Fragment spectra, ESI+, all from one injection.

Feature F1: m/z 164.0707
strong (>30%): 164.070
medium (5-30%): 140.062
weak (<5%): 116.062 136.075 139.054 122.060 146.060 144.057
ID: Ion formula probably C9H10NO2+. Observed at 0.5 min.

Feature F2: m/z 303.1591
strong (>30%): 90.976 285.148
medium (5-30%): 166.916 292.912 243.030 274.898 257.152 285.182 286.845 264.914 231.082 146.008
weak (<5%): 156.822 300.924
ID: Composition C18H23O4+; not identified further. This scan alone may not settle the call. Observed at 0.6 min.

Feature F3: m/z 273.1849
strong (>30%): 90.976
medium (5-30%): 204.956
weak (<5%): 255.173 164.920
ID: Ion formula probably C18H25O2+. This scan alone may not settle the call. Some main peaks are unassigned, so the spectrum may be mixed. Observed at 0.6 min.

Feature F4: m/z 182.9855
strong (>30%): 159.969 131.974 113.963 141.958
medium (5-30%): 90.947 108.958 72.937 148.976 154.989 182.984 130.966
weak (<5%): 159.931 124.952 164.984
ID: Likely inorganic or metal-containing ion. Estimated probability 0.80. Observed at 0.7 min.

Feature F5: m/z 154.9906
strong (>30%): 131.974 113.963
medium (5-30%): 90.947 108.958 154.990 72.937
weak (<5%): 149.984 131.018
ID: Likely inorganic or metal-containing ion. Estimated probability 0.80. Observed at 0.7 min.

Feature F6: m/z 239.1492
strong (>30%): 89.059 [C4H9O2+ (C6H14O4 lost)] 133.085 [C6H13O3+ (C4H10O3 lost)]
medium (5-30%): 107.070 [C4H11O3+ (C6H12O3 lost)] 179.105 218.861 177.112 [C8H17O4+ (C2H6O2 lost)] 151.096 [C6H15O4+ (C4H8O2 lost)] 200.851
weak (<5%): 195.122 [C8H19O5+ (C2H4O lost)] 207.101 221.151 221.114 179.070 207.137
ID: [M+H]+ of C10H22O6; probably pentaethylene glycol, OCCOCCOCCOCCOCCO or a near isomer. Class: Organooxygen compounds. Estimated probability 0.78. Observed at 0.7 min.
Chance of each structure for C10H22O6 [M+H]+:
pentaethylene glycol, OCCOCCOCCOCCOCCO 0.48
not listed 0.52

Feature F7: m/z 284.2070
strong (>30%): 239.148 [C10H23O6+ (C2H7N lost)] 133.085 [C6H13O3+ (C6H17NO3 lost)] 89.059 [C4H9O2+ (C8H21NO4 lost)]
medium (5-30%): 134.089 261.041 90.063 177.112 243.068 195.122 [C8H19O5+ (C4H11NO lost)] 252.122 107.070 [C4H11O3+ (C8H19NO3 lost)] 130.086 252.199 198.851
ID: Likely formula C12H26O6 ([M+NH4]+, ion C12H30NO6+). This scan alone may not settle the call. Estimated probability 0.81. Observed at 0.7 min.

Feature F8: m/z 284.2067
strong (>30%): 239.148 [C10H23O6+ (C2H7N lost)] 133.085 [C6H13O3+ (C6H17NO3 lost)] 89.059 [C4H9O2+ (C8H21NO4 lost)]
medium (5-30%): 261.041 134.089 177.112 90.063 252.196 242.944 195.123 151.096 [C6H15O4+ (C6H15NO2 lost)] 252.122 84.110 165.817
ID: Likely formula C12H26O6 ([M+NH4]+, ion C12H30NO6+). This scan alone may not settle the call. Estimated probability 0.81. Observed at 0.8 min.

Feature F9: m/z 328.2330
strong (>30%): 133.085 [C6H13O3+ (C8H21NO4 lost)] 89.059 [C4H9O2+] 283.174 [C12H27O7+ (C2H7N lost)] 177.111 [C8H17O4+ (C6H17NO3 lost)]
medium (5-30%): 134.089 269.867 158.118 90.063 107.070 [C4H11O3+] 239.148 [C10H23O6+ (C4H11NO lost)] 98.984 126.091
weak (<5%): 187.969 300.124
ID: Likely formula C14H30O7 ([M+NH4]+, ion C14H34NO7+). Class: Organooxygen compounds. Estimated probability 0.88. Observed at 0.8 min.
Chance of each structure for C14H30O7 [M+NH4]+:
CCOCCOCCOCCOCCOCCOCCO 0.36
not listed 0.64

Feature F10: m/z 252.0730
strong (>30%): 252.072 [C9H10N5O4+ (precursor)]
medium (5-30%): 206.067 [C8H8N5O2+ (CH2O2 lost)] 162.077 [C7H8N5+ (C2H2O4 lost)] 234.062 [C9H8N5O3+ (H2O lost)] 136.061 [C5H6N5+ (C4H4O4 lost)] 192.051 [C7H6N5O2+ (C2H4O2 lost)] 188.056 [C8H6N5O+ (CH2O2 + H2O lost)]
weak (<5%): 192.015 234.027 216.052
ID: Tentatively 2-(9H-purin-6-ylamino)butanedioic acid, O=C(O)CC(Nc1ncnc2[nH]cnc12)C(=O)O (C9H9N5O4, [M+H]+). Class: Carboxylic acids and derivatives. Estimated probability 0.69. Observed at 0.8 min.
Chance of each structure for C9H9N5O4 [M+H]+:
2-(9H-purin-6-ylamino)butanedioic acid, O=C(O)CC(Nc1ncnc2[nH]cnc12)C(=O)O 0.69
not listed 0.31

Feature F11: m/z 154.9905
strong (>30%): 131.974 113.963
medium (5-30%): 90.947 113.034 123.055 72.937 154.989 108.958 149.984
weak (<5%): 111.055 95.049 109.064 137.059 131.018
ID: Likely inorganic or metal-containing ion. Estimated probability 0.80. Observed at 0.9 min.

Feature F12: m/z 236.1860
strong (>30%): 236.185 [C11H26NO4+ (precursor)]
medium (5-30%): 160.133 [C8H18NO2+ (C3H8O2 lost)] 218.174 [C11H24NO3+ (H2O lost)] 218.080
weak (<5%): 142.122 [C8H16NO+ (C3H10O3 lost)] 218.116 208.082 176.070 204.101 150.054 208.058 190.085 194.957 102.091
ID: Ion formula probably C11H26NO4+. The call may need more than this one scan. Estimated probability 0.84. Observed at 0.9 min.

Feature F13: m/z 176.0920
strong (>30%): 144.065 [C6H10NO3+ (CH4O lost)] 116.070 [C5H10NO2+ (C2H4O2 lost)] 84.044 [C4H6NO+ (C3H8O3 lost)] 176.094
medium (5-30%): 159.065 [C7H11O4+ (NH3 lost)] 158.081 [C7H12NO3+ (H2O lost)] 115.075 [C6H11O2+ (CH3NO2 lost)]
weak (<5%): 130.122 148.075 158.117 134.027 98.059 127.038 130.031
ID: Tentatively dimethyl 2-aminopentanedioate, COC(=O)CCC(N)C(=O)OC (C7H13NO4, [M+H]+). Class: Carboxylic acids and derivatives. Estimated probability 0.69. Observed at 0.9 min.
Chance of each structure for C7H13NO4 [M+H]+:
dimethyl 2-aminopentanedioate, COC(=O)CCC(N)C(=O)OC 0.69
not listed 0.31

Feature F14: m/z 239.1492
strong (>30%): 89.059 133.085
medium (5-30%): 151.096 179.106 107.069 177.112 221.094
weak (<5%): 195.124 207.099 165.091 161.094 193.098 221.154 183.076
ID: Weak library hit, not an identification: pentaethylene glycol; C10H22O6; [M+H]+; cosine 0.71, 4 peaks. Tentative formulas, best first: C10H23O6+ 0.85. If right, neutral C10H22O6, [M+H]+. Under C10H23O6+: assigned ions: 177.112 C8H17O4+, 151.096 C6H15O4+, 133.085 C6H13O3+, 107.069 C4H11O3+, 89.059 C4H9O2+. Observed at 1.0 min.

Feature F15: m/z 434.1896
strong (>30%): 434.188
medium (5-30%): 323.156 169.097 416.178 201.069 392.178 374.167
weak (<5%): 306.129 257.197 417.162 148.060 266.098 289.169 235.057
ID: Tentative formulas, best first: C25H28N3O2S+ 0.64; C19H29N3NaO7+ 0.36. If right, neutral C25H27N3O2S, [M+H]+. Under C25H28N3O2S+: fragment formulas: 417.162 C25H25N2O2S+, 416.178 C25H26N3OS+, 392.178 C23H26N3OS+, 374.167 C23H24N3S+, 323.156 C20H23N2S+, 306.129 C20H20NS+, 289.169 C20H21N2+, 266.098 C17H16NS+, 235.057 C16H11S+, 169.097 C8H13N2O2+. Losses from the precursor: H2O to 416.178, C2H2O to 392.178, C2H4O2 to 374.167. Observed at 1.0 min.

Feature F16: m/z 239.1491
strong (>30%): 89.059 133.085
medium (5-30%): 137.045 221.093 179.106 107.070 151.096 177.112
weak (<5%): 195.123 161.096 211.111 165.091 193.097 207.101
ID: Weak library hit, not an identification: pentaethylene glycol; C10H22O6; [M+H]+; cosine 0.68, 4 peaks. Tentative formulas, best first: C10H23O6+ 0.81. If right, neutral C10H22O6, [M+H]+. Under C10H23O6+: main product ions: 177.112 C8H17O4+, 151.096 C6H15O4+, 133.085 C6H13O3+, 107.070 C4H11O3+, 89.059 C4H9O2+. Observed at 1.0 min.

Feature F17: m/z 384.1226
strong (>30%): 189.069 323.105 [C15H19N2O4S+ (CH3NO2 lost)] 160.042 [C6H10NO2S+]
medium (5-30%): 277.099 [C14H17N2O2S+ (C2H5NO4 lost)] 191.081 [C10H11N2O2+ (C6H11NO4S lost)] 305.094 [C15H17N2O3S+ (CH5NO3 lost)] 229.063 [C9H13N2O3S+ (C7H9NO3 lost)] 183.058 [C8H11N2OS+] 295.110 [C14H19N2O3S+ (C2H3NO3 lost)] 235.069 349.084 [C16H17N2O5S+ (H2O + NH3 lost)]
weak (<5%): 367.094 [C16H19N2O6S+ (NH3 lost)] 243.111 [C14H15N2O2+ (C2H7NO4S lost)] 321.089 [C15H17N2O4S+ (CH5NO2 lost)]
ID: [M+H]+ of C16H21N3O6S; a weak lead is amoxicilloic acid, CC1(C)SC(C(NC(=O)C(N)c2ccc(O)cc2)C(=O)O)NC1C(=O)O or something close to it. Class: Carboxylic acids and derivatives. Estimated probability 0.52. Observed at 1.1 min.
Chance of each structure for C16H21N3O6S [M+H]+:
amoxicilloic acid, CC1(C)SC(C(NC(=O)C(N)c2ccc(O)cc2)C(=O)O)NC1C(=O)O 0.52
CC(C)(S)C(N=CC(NC(=O)C(N)c1ccc(O)cc1)C(=O)O)C(=O)O 0.05
not listed 0.43

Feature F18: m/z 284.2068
strong (>30%): 239.148 [C10H23O6+ (C2H7N lost)] 133.085 [C6H13O3+ (C6H17NO3 lost)] 89.059 [C4H9O2+ (C8H21NO4 lost)]
medium (5-30%): 187.107 266.133 101.059 [C5H9O2+ (C7H21NO4 lost)] 256.127 90.062 152.056 [C4H10NO5+ (C8H20O lost)] 266.110 134.088 267.097 151.095 [C6H15O4+ (C6H15NO2 lost)] 238.118
ID: Likely formula C12H26O6 ([M+NH4]+, ion C12H30NO6+). Class: Organooxygen compounds. This scan alone may not settle the call. Estimated probability 0.86. Observed at 1.1 min.
Chance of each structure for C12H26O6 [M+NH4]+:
3,6,9,12,15-Pentaoxaheptadecan-1-ol, CCOCCOCCOCCOCCOCCO 0.49
not listed 0.51

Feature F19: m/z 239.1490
strong (>30%): 89.059 133.085
medium (5-30%): 137.045 107.070 177.112 179.106 151.096 221.094
weak (<5%): 221.116 207.100 221.150 195.124 193.096 165.090
ID: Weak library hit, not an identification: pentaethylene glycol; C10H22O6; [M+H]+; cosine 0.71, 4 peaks. Tentative formulas, best first: C10H23O6+ 0.56. If right, neutral C10H22O6, [M+H]+. Under C10H23O6+: assigned ions: 177.112 C8H17O4+, 151.096 C6H15O4+, 133.085 C6H13O3+, 107.070 C4H11O3+, 89.059 C4H9O2+. Observed at 1.1 min.

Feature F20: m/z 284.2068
strong (>30%): 239.148 [C10H23O6+ (C2H7N lost)] 133.086 [C6H13O3+ (C6H17NO3 lost)] 89.059 [C4H9O2+ (C8H21NO4 lost)]
medium (5-30%): 134.027 266.137 152.056 177.111 90.062 112.047 151.096 [C6H15O4+ (C6H15NO2 lost)] 266.108 134.088 187.107 266.174
ID: Likely formula C12H26O6 ([M+NH4]+, ion C12H30NO6+). Class: Organooxygen compounds. This scan alone may not settle the call. Estimated probability 0.86. Observed at 1.1 min.
Chance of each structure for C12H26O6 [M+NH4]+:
3,6,9,12,15-Pentaoxaheptadecan-1-ol, CCOCCOCCOCCOCCOCCO 0.49
not listed 0.51

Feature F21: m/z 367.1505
strong (>30%): 230.081 [C13H12NO3+ (C4H11NO4 lost)] 247.107 [C13H15N2O3+ (C4H8O4 lost)] 229.097 [C13H13N2O2+ (C4H10O5 lost)] 332.112 [C17H18NO6+ (H2O + NH3 lost)]
medium (5-30%): 188.070 [C11H10NO2+ (C6H13NO5 lost)] 350.122 [C17H20NO7+ (NH3 lost)] 202.086 [C12H12NO2+ (C5H11NO5 lost)] 144.080 [C10H10N+] 258.112 [C15H16NO3+ (C2H7NO4 lost)] 367.149 [C17H23N2O7+ (precursor)] 276.122 [C15H18NO4+ (C2H5NO3 lost)] 314.102 [C17H16NO5+ (2 H2O + NH3 lost)] 189.069 [C15H9+ (C2H14N2O7 lost)] 156.080 [C11H10N+]
ID: [M+H]+ of C17H22N2O7; probably 1-beta-D-Glucopyranosyl-L-tryptophan, NC(Cc1cn(C2OC(CO)C(O)C(O)C2O)c2ccccc12)C(=O)O or a near isomer. Estimated probability 0.74. Observed at 1.2 min.
Chance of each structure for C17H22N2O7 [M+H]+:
Tryptophan 2-C-mannoside, NC(Cc1c(C2OC(CO)C(O)C(O)C2O)[nH]c2ccccc12)C(=O)O 0.30
O=C(O)C1Cc2c([nH]c3ccccc23)C(C(O)C(O)C(O)C(O)CO)N1 0.12
1-beta-D-Glucopyranosyl-L-tryptophan, NC(Cc1cn(C2OC(CO)C(O)C(O)C2O)c2ccccc12)C(=O)O 0.10
not listed 0.48

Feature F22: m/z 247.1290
strong (>30%): 118.086 [C5H12NO2+ (C5H7NO3 lost)] 72.080 [C4H10N+ (C6H9NO5 lost)] 230.101 [C10H16NO5+ (NH3 lost)] 184.096 [C9H14NO3+ (CH5NO2 lost)]
medium (5-30%): 130.049 [C5H8NO3+ (C5H11NO2 lost)] 247.130 [C10H19N2O5+ (precursor)] 84.044 [C4H6NO+ (C6H13NO4 lost)] 229.064 229.119
weak (<5%): 187.110 230.080 126.037 215.107 187.148
ID: Tentatively gamma-glutamylvaline, CC(C)C(NC(=O)CCC(N)C(=O)O)C(=O)O (C10H18N2O5, [M+H]+). Class: Carboxylic acids and derivatives. Estimated probability 0.69. Observed at 1.2 min.
Chance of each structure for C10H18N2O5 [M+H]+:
gamma-glutamylvaline, CC(C)C(NC(=O)CCC(N)C(=O)O)C(=O)O 0.69
2-amino-5-[[(1S)-1-carboxybutyl]amino]-5-oxopentanoic acid, CCCC(NC(=O)CCC(N)C(=O)O)C(=O)O 0.08
not listed 0.23

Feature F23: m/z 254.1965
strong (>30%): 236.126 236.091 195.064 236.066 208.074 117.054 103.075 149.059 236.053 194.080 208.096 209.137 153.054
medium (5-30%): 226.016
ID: Losses from the precursor: C2H7N to 209.137. Observed at 1.2 min.

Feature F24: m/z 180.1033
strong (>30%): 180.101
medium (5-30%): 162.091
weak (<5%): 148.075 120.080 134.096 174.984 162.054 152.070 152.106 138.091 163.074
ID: Losses from the precursor: H2O to 162.091. Fragments with one fitting formula: 134.096 C9H12N+, 120.080 C8H10N+. Observed at 1.2 min.

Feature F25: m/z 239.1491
strong (>30%): 89.059 133.085
medium (5-30%): 107.070 179.105 151.096 221.094 177.112
weak (<5%): 195.123 207.100 221.151 221.117 165.091 161.096 165.054
ID: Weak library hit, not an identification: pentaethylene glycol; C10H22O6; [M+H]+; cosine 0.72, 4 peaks. Tentative formulas, best first: C10H23O6+ 0.66. If right, neutral C10H22O6, [M+H]+. Under C10H23O6+: assigned ions: 177.112 C8H17O4+, 151.096 C6H15O4+, 133.085 C6H13O3+, 107.070 C4H11O3+, 89.059 C4H9O2+. Observed at 1.2 min.

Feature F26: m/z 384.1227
strong (>30%): 189.069 323.105 [C15H19N2O4S+ (CH3NO2 lost)] 160.042 [C6H10NO2S+]
medium (5-30%): 277.100 [C14H17N2O2S+ (C2H5NO4 lost)] 191.081 [C10H11N2O2+ (C6H11NO4S lost)] 305.094 [C15H17N2O3S+ (CH5NO3 lost)] 229.063 [C9H13N2O3S+ (C7H9NO3 lost)] 183.058 [C8H11N2OS+] 235.071 [C11H11N2O4+ (C5H11NO2S lost)] 295.110 [C14H19N2O3S+ (C2H3NO3 lost)] 349.084 [C16H17N2O5S+ (H2O + NH3 lost)]
weak (<5%): 321.089 [C15H17N2O4S+ (CH5NO2 lost)] 107.049 [C7H7O+] 180.065 [C9H10NO3+]
ID: [M+H]+ of C16H21N3O6S; a weak lead is amoxicilloic acid, CC1(C)SC(C(NC(=O)C(N)c2ccc(O)cc2)C(=O)O)NC1C(=O)O or something close to it. Class: Carboxylic acids and derivatives. Estimated probability 0.52. Observed at 1.3 min.
Chance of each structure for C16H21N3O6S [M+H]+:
amoxicilloic acid, CC1(C)SC(C(NC(=O)C(N)c2ccc(O)cc2)C(=O)O)NC1C(=O)O 0.52
CC(C)(S)C(N=CC(NC(=O)C(N)c1ccc(O)cc1)C(=O)O)C(=O)O 0.05
not listed 0.43

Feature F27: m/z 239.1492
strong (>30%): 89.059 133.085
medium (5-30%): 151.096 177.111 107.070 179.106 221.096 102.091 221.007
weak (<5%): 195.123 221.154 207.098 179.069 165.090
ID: Tentative formulas, best first: C10H23O6+ 0.66. If right, neutral C10H22O6, [M+H]+. Under C10H23O6+: assigned ions: 177.111 C8H17O4+, 151.096 C6H15O4+, 133.085 C6H13O3+, 107.070 C4H11O3+, 89.059 C4H9O2+. Observed at 1.3 min.

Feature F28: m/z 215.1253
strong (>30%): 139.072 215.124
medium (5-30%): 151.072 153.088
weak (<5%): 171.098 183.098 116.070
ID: [M+H]+ of C7H14N6O2; a weak lead is 2-N,4-N-bis(methoxymethyl)-1,3,5-triazine-2,4,6-triamine, COCNc1nc(N)nc(NCOC)n1 or something close to it. Estimated probability 0.51. Observed at 1.3 min.
Chance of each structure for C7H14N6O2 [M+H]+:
2-N,2-N-bis(methoxymethyl)-1,3,5-triazine-2,4,6-triamine, COCN(COC)c1nc(N)nc(N)n1 0.30
2-N,4-N-bis(methoxymethyl)-1,3,5-triazine-2,4,6-triamine, COCNc1nc(N)nc(NCOC)n1 0.30
not listed 0.40

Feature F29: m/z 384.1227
strong (>30%): 189.069 323.105 [C15H19N2O4S+ (CH3NO2 lost)] 160.042 [C6H10NO2S+]
medium (5-30%): 277.100 [C14H17N2O2S+ (C2H5NO4 lost)] 191.081 [C10H11N2O2+ (C6H11NO4S lost)] 305.094 [C15H17N2O3S+ (CH5NO3 lost)] 229.064 [C9H13N2O3S+ (C7H9NO3 lost)] 183.059 [C8H11N2OS+] 349.085 295.109 [C14H19N2O3S+ (C2H3NO3 lost)] 235.072 107.049 [C7H7O+]
weak (<5%): 243.113 208.061
ID: [M+H]+ of C16H21N3O6S; a weak lead is amoxicilloic acid, CC1(C)SC(C(NC(=O)C(N)c2ccc(O)cc2)C(=O)O)NC1C(=O)O or something close to it. Class: Carboxylic acids and derivatives. Estimated probability 0.52. Observed at 1.3 min.
Chance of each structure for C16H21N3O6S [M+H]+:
amoxicilloic acid, CC1(C)SC(C(NC(=O)C(N)c2ccc(O)cc2)C(=O)O)NC1C(=O)O 0.52
CC(C)(S)C(N=CC(NC(=O)C(N)c1ccc(O)cc1)C(=O)O)C(=O)O 0.05
not listed 0.43

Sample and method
Source given for the study: environmental samples
Instrument: LTQ Orbitrap Elite
Latitude and longitude as deposited: 32.55 N, 117.08 W
Setting: river water (Tijuana River)
Site: Tijuana River
Method: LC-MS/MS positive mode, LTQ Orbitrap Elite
Extract: PPL solid-phase extraction
Material: seawater or river water
Dataset: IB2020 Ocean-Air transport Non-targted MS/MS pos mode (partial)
